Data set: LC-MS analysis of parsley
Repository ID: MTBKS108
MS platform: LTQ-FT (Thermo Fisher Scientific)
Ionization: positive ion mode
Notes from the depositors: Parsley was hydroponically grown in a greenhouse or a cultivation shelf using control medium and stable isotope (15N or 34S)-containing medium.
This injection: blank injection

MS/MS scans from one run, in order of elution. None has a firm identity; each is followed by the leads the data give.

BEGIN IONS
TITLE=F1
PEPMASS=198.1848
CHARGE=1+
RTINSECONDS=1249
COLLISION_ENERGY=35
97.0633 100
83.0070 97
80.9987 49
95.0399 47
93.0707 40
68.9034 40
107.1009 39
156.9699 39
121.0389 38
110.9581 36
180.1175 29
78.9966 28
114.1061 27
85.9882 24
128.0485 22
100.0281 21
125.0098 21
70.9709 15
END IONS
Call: Ion formula probably C12H24NO+. Much of the strong signal is not assigned to this ion. The spectrum may be mixed.

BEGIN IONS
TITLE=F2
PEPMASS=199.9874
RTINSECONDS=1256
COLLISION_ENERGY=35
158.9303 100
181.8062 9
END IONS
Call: Likely inorganic or metal-containing ion. This scan alone may not settle the call. The spectrum may be mixed.

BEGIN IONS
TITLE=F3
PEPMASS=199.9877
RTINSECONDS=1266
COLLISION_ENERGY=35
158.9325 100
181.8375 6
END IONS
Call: Likely inorganic or metal-containing ion. The spectrum may be mixed.

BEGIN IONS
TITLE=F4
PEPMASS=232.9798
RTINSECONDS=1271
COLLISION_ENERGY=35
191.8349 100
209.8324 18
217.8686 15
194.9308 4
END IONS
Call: Likely inorganic or metal-containing ion. This scan alone may not settle the call.

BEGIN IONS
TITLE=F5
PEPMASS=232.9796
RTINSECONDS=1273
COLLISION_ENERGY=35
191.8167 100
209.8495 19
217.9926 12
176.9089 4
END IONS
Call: Likely inorganic or metal-containing ion. This scan alone may not settle the call.

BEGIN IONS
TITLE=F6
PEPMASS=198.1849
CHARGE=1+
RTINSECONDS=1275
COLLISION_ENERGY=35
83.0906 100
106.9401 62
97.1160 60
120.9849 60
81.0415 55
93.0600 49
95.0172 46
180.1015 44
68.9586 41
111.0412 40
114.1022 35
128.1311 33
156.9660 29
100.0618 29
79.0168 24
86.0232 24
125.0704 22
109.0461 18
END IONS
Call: Ion formula probably C12H24NO+. Much of the strong signal is not assigned to this ion.

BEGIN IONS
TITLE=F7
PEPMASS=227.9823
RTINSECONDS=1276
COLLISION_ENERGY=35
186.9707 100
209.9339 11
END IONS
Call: Likely inorganic or metal-containing ion.

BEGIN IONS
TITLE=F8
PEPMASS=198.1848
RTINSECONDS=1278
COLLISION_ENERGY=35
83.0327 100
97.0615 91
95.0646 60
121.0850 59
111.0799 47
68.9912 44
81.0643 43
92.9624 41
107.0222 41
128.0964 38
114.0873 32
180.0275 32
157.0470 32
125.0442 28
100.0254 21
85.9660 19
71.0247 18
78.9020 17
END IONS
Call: Ion formula probably C12H24NO+. Much of the strong signal is not assigned to this ion. The spectrum may be mixed.

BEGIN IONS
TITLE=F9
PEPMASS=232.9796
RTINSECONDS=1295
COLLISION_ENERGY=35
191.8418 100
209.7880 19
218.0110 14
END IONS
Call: Likely inorganic or metal-containing ion.

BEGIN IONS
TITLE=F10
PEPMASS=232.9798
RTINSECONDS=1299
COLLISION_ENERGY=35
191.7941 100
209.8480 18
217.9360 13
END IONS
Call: Likely inorganic or metal-containing ion. This scan alone may not settle the call.

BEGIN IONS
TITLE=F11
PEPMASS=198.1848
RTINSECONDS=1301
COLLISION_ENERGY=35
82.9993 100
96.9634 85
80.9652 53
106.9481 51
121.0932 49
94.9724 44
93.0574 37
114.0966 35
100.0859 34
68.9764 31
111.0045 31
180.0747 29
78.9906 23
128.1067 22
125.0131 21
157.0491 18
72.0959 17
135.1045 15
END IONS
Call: Ion formula probably C12H24NO+. This scan alone may not settle the call. Much of the strong signal is not assigned to this ion.

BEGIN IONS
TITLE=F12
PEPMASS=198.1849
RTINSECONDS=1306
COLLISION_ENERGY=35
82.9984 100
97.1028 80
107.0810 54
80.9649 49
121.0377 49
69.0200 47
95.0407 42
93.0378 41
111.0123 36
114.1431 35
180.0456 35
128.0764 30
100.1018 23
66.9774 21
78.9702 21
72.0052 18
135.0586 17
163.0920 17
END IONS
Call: Ion formula probably C12H24NO+. Much of the strong signal is not assigned to this ion.

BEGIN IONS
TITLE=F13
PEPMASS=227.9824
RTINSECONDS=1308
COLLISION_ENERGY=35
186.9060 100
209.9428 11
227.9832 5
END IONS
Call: Likely inorganic or metal-containing ion.

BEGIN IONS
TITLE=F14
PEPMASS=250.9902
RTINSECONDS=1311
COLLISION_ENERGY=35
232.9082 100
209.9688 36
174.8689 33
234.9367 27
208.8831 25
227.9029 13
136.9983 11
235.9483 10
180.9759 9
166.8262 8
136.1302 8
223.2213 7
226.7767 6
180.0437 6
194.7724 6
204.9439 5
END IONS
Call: Likely inorganic or metal-containing ion.

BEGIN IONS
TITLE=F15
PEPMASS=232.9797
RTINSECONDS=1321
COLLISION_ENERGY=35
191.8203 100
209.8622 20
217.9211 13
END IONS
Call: Likely inorganic or metal-containing ion.
